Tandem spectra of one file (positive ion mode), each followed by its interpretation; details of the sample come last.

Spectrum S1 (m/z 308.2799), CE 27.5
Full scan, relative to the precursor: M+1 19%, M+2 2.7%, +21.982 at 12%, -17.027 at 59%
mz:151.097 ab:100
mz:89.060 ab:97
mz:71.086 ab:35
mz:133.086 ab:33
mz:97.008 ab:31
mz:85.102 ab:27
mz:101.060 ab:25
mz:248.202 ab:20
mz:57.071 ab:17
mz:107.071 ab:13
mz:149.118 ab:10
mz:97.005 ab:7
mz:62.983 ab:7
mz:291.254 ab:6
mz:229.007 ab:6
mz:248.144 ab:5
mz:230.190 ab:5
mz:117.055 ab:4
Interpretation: [M+NH4]+ of C16H34O4; a weak lead is 2-[2-(2-decoxyethoxy)ethoxy]ethanol, CCCCCCCCCCOCCOCCOCCO or something close to it. Likely class: Organooxygen compounds. Estimated probability 0.51. tR 32.4 min.
Possible structures for C16H34O4 [M+NH4]+ (probability): 2-[2-(2-decoxyethoxy)ethoxy]ethanol, CCCCCCCCCCOCCOCCOCCO 39%; 2-[2-(2-decan-2-yloxyethoxy)ethoxy]ethanol, CCCCCCCCC(C)OCCOCCOCCO 18%; something else 43%

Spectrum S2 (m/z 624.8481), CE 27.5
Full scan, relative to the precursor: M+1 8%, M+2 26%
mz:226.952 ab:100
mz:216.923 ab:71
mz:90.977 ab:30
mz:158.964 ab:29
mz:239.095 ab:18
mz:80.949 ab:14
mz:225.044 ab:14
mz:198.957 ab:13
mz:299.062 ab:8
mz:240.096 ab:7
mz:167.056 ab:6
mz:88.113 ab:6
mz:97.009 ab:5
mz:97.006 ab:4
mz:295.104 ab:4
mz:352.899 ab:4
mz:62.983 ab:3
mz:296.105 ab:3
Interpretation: Likely inorganic or metal-containing ion. Estimated probability 0.80. tR 32.2 min.

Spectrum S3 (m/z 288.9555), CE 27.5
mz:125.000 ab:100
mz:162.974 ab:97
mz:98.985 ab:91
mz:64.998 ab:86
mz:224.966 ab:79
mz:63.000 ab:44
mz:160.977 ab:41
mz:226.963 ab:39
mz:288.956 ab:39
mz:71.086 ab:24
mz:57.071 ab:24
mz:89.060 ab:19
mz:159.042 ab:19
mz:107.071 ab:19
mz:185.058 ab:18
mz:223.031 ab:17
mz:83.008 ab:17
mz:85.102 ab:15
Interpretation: Small ions: 85.102 C6H13+. The spectrum may be mixed. tR 32.4 min.

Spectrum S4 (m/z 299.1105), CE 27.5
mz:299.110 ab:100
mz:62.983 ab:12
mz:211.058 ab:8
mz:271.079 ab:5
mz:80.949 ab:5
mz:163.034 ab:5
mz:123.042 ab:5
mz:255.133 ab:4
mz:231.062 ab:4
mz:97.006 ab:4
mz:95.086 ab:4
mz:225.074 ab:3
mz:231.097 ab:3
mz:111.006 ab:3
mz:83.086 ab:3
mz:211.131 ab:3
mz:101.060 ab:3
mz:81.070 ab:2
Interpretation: Losses from the precursor: C2H4 to 271.079. The ion is C12H20NaO7+. Likely class: Carboxylic acids and derivatives. Estimated probability 1.00. The spectrum may be mixed. tR 31.9 min.

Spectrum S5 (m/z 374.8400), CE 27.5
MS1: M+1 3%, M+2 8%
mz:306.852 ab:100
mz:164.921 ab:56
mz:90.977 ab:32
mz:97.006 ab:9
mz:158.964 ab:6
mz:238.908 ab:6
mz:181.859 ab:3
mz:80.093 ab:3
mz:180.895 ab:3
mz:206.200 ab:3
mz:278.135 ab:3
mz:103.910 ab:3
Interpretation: Likely inorganic or metal-containing ion. Estimated probability 0.80. tR 33.0 min.

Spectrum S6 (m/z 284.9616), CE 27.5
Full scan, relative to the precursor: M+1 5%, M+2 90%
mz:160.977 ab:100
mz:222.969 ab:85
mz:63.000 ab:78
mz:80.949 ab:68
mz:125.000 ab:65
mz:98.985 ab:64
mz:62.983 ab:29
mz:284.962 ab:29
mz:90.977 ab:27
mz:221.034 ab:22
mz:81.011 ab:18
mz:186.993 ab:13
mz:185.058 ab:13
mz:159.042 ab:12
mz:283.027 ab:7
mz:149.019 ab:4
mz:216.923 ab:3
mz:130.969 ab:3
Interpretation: Best structure, with high confidence: Tris(2-chloroethyl) phosphate, O=P(OCCCl)(OCCCl)OCCCl (C6H12Cl3O4P, [M+H]+). tR 31.8 min.

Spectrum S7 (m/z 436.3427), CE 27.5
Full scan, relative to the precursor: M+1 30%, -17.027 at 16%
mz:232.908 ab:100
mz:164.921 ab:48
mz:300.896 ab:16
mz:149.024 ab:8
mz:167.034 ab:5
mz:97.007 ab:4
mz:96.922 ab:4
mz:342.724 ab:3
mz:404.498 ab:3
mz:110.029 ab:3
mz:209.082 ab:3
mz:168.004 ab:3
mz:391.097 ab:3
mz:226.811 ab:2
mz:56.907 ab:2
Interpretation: Tentative composition C26H46NO4+. Some main peaks are unassigned, so the spectrum may be mixed. tR 32.8 min.

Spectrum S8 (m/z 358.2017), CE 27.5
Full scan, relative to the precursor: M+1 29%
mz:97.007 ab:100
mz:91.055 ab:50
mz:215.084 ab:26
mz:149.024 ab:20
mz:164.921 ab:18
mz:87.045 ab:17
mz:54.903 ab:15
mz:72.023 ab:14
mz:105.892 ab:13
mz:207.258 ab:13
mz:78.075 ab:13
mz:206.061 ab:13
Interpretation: Tentative composition C21H28NO4+. This scan alone may not settle the call. Some main peaks are unassigned, so the spectrum may be mixed. tR 32.7 min.

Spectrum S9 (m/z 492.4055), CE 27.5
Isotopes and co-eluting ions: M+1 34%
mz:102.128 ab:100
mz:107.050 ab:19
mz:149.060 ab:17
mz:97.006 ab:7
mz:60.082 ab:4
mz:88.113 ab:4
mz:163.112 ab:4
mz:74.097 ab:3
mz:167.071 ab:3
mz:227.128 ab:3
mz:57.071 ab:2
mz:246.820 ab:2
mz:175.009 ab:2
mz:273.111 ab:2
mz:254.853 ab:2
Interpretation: Tentative composition C30H54NO4+. Estimated probability 0.88. tR 31.9 min.

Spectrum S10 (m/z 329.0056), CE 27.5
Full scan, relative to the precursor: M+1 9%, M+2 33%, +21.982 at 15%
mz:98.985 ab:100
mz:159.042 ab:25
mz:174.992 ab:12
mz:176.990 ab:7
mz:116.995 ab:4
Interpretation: Tentative composition C9H19Cl3O4P+. What was isolated is the M+2 isotope of that ion. tR 32.7 min.

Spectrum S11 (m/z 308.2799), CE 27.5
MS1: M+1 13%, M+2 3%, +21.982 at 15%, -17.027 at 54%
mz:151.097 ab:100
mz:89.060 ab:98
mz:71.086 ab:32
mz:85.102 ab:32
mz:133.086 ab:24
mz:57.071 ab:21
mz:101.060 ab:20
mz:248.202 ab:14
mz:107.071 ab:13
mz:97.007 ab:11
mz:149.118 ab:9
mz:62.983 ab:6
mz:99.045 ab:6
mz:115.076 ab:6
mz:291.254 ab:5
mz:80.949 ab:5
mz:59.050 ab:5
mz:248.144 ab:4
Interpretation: [M+NH4]+ of C16H34O4; a weak lead is 2-[2-(2-decoxyethoxy)ethoxy]ethanol, CCCCCCCCCCOCCOCCOCCO or something close to it. Likely class: Organooxygen compounds. Estimated probability 0.51. tR 31.8 min.
Possible structures for C16H34O4 [M+NH4]+ (probability): 2-[2-(2-decoxyethoxy)ethoxy]ethanol, CCCCCCCCCCOCCOCCOCCO 39%; 2-[2-(2-decan-2-yloxyethoxy)ethoxy]ethanol, CCCCCCCCC(C)OCCOCCOCCO 18%; something else 43%

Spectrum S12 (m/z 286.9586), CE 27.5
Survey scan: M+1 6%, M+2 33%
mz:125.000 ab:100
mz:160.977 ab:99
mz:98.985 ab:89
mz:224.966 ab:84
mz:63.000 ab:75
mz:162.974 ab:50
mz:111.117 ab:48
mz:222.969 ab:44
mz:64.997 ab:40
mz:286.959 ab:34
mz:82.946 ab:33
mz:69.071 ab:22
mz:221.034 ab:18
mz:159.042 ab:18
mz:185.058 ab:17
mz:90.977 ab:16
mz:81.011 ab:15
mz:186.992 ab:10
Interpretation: Best structure, with high confidence: Tris(2-chloroethyl) phosphate, O=P(OCCCl)(OCCCl)OCCCl (C6H12Cl3O4P, [M+H]+). What was isolated is the M+2 isotope of that ion. Estimated probability 0.92. tR 32.4 min.

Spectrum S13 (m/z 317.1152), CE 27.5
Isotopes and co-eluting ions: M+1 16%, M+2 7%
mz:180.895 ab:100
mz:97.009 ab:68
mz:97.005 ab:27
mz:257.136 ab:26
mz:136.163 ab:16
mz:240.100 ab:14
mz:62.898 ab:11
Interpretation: The ion is C16H22KO4+. Another ion of the same compound would help confirm this. Some main peaks are unassigned, so the spectrum may be mixed. tR 32.8 min.

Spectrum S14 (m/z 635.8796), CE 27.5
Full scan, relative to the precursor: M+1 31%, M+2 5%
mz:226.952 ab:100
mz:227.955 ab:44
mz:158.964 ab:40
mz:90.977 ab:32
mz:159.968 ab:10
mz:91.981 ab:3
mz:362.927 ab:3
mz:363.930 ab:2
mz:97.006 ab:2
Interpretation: Likely inorganic or metal-containing ion. Estimated probability 0.80. tR 32.7 min.

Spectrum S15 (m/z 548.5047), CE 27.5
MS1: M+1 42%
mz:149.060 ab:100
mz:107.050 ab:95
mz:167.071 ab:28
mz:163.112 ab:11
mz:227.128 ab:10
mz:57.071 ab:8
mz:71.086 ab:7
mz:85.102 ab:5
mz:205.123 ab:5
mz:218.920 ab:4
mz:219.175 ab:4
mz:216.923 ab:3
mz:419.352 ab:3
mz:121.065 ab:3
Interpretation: Likely Irganox 1076, CCCCCCCCCCCCCCCCCCOC(=O)CCc1cc(C(C)(C)C)c(O)c(C(C)(C)C)c1 or a close isomer (C35H62O3, [M+NH4]+). Likely class: Fatty Acyls. Estimated probability 0.83. tR 32.3 min.
Possible structures for C35H62O3 [M+NH4]+ (probability): Irganox 1076, CCCCCCCCCCCCCCCCCCOC(=O)CCc1cc(C(C)(C)C)c(O)c(C(C)(C)C)c1 83%; something else 17%

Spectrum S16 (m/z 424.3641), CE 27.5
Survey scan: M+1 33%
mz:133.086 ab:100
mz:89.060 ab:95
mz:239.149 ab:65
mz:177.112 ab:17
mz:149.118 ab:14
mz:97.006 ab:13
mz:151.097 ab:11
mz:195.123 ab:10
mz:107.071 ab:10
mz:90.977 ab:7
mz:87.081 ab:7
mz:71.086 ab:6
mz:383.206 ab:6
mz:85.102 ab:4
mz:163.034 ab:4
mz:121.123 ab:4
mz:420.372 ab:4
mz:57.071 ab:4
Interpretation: Likely Laureth-5, CCCCCCCCCCCCOCCOCCOCCOCCOCCO or a close isomer (C22H46O6, [M+NH4]+). Likely class: Organooxygen compounds. Estimated probability 0.76. tR 31.9 min.
Possible structures for C22H46O6 [M+NH4]+ (probability): Laureth-5, CCCCCCCCCCCCOCCOCCOCCOCCOCCO 47%; CCCCCCCCCCC(C)OCCOCCOCCOCCOCCO 17%; CCCCCCCCCC(CC)OCCOCCOCCOCCOCCO 9%; CCCCCCCC(CCCC)OCCOCCOCCOCCOCCO 4%; something else 23%

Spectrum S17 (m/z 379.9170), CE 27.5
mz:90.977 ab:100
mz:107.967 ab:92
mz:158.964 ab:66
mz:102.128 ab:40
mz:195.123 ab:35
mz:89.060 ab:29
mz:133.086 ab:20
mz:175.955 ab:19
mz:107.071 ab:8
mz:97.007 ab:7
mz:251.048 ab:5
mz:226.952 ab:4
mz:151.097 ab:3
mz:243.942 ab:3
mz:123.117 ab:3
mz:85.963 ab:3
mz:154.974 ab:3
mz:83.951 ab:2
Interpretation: Probably not a sample metabolite as such: salt cluster ion, C4H4NO11Na6+. Estimated probability 0.87. The spectrum may be mixed. tR 32.6 min.

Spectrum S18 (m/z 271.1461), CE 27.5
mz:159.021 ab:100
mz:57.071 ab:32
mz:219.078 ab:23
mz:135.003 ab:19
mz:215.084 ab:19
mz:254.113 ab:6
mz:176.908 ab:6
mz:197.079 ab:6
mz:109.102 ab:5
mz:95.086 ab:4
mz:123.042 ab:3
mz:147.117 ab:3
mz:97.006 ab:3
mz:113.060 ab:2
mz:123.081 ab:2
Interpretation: Tentative composition C14H24O3P+. This spectrum alone may not be enough to confirm it. Estimated probability 0.71. The spectrum may be mixed. tR 32.3 min.
Possible structures for C14H23O3P [M+H]+ (probability): (2,4-ditert-butylphenyl) dihydrogen phosphite, CC(C)(C)c1ccc(OP(O)O)c(C(C)(C)C)c1 23%; something else 77%

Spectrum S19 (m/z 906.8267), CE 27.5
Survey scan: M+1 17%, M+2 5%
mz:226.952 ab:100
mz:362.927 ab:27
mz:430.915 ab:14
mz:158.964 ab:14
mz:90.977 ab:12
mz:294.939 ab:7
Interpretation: Probably not a sample metabolite as such: salt cluster ion, C13H13O26Na14+. Estimated probability 0.90. tR 32.6 min.

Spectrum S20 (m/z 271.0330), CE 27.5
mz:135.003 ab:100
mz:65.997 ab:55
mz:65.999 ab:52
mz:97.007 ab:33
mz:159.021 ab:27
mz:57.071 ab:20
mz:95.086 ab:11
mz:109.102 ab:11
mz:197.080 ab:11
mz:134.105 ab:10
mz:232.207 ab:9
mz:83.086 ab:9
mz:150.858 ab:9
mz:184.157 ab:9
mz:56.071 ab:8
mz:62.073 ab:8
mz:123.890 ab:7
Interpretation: Unknown. The spectrum may be mixed. tR 32.8 min.

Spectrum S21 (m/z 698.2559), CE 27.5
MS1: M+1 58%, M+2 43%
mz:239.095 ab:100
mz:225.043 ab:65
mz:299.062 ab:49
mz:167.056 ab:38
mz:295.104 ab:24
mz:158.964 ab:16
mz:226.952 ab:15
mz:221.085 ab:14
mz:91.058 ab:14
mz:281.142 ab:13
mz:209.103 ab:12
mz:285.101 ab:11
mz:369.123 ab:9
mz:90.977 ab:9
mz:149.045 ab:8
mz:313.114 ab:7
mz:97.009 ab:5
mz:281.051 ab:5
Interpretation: Likely siloxane background ion. Estimated probability 0.95. tR 32.4 min.

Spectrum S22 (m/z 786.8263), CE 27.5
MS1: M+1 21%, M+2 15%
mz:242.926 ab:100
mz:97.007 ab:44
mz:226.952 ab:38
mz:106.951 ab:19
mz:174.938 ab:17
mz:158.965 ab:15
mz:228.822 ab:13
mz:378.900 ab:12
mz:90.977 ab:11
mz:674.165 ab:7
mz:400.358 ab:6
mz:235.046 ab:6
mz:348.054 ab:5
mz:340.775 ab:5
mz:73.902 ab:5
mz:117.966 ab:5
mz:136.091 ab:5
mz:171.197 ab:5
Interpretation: Probably not a sample metabolite as such: salt cluster ion, C11H7O18F6Na9K+. Estimated probability 0.91. tR 32.8 min.

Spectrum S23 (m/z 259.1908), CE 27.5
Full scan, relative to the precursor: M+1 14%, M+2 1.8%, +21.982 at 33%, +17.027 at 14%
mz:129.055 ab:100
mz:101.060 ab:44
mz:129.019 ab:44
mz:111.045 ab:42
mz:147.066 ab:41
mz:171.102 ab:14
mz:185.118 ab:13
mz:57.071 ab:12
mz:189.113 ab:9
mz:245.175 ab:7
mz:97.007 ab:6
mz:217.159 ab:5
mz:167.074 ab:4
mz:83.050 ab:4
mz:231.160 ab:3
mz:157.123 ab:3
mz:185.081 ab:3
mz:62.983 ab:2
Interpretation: Ion C14H27O4+, likely [M+H]+ of C14H26O4; structure open. Likely class: Fatty Acyls. Estimated probability 1.00. tR 32.3 min.
Possible structures for C14H26O4 [M+H]+ (probability): Diisobutyl adipate, CC(C)COC(=O)CCCCC(=O)OCC(C)C 30%; dibutyladipate, CCCCOC(=O)CCCCC(=O)OCCCC 21%; something else 49%

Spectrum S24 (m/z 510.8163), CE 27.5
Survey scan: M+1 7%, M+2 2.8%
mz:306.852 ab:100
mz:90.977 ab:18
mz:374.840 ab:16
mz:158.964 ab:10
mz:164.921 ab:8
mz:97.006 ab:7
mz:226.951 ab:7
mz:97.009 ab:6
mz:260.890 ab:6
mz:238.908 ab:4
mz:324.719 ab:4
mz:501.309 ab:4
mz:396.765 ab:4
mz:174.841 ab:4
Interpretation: Likely inorganic or metal-containing ion. Estimated probability 0.80. tR 33.0 min.

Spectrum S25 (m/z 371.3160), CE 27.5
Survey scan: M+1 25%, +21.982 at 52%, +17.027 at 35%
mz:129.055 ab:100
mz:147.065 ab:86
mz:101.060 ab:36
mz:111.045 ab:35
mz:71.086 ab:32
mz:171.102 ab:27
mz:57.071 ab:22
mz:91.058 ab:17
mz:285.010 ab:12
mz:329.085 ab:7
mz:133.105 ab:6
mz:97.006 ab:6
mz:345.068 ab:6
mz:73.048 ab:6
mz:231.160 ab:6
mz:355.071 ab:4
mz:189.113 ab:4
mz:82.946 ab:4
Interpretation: [M+H]+ of C22H42O4, probably Di(2-ethylhexyl) adipate, CCCCC(CC)COC(=O)CCCCC(=O)OCC(CC)CCCC. Likely class: Fatty Acyls. Estimated probability 0.85. tR 32.4 min.
Possible structures for C22H42O4 [M+H]+ (probability): Di(2-ethylhexyl) adipate, CCCCC(CC)COC(=O)CCCCC(=O)OCC(CC)CCCC 85%; something else 15%

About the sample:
Organism: Homo sapiens
Mass spectrometer: Thermo Q Exactive Orbitrap
Preparation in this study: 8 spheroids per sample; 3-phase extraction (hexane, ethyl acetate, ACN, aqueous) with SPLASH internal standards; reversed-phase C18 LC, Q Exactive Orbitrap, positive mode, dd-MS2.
Strain: TERT-hWA
Extract: ACN phase
Treatment: adipogenic differentiation cocktail
Material: Adipocyte spheroids
Time: day 12
Method: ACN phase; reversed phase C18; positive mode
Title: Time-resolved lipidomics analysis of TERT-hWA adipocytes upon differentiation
